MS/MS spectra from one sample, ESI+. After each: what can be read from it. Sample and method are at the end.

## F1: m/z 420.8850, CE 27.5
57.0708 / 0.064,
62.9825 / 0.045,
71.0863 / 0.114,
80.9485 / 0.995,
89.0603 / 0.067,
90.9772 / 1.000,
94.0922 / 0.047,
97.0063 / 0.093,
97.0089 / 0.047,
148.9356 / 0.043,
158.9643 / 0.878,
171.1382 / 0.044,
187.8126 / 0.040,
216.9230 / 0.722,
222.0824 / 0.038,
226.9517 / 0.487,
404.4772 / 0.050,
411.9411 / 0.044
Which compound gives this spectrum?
Reads as inorganic or metal-containing ion. (p = 0.80). Retention 640 s.

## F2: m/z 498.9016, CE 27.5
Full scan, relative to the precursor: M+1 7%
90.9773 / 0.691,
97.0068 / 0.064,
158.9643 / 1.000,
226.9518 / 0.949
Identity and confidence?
Reads as salt cluster ion (C7H3O10F6Na6+). (p = 0.96). Retention 640 s.

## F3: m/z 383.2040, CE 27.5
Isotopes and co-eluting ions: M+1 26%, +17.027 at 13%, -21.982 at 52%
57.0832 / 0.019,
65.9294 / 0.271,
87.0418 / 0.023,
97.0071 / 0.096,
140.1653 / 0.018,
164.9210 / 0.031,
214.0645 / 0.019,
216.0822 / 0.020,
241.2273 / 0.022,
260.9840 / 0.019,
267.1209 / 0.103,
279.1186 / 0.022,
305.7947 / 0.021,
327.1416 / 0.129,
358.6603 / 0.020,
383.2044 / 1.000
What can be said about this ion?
Ion formula C18H32NaO7+; adduct and structure open. This scan alone may not settle the call. Retention 640 s.

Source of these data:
Source: Homo sapiens
Mass spectrometer: Thermo Q Exactive Orbitrap
Treatment: adipogenic differentiation cocktail
Method: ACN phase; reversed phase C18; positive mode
Strain: TERT-hWA
Time: day 0
Extract: ACN phase
Material: Adipocyte spheroids
Data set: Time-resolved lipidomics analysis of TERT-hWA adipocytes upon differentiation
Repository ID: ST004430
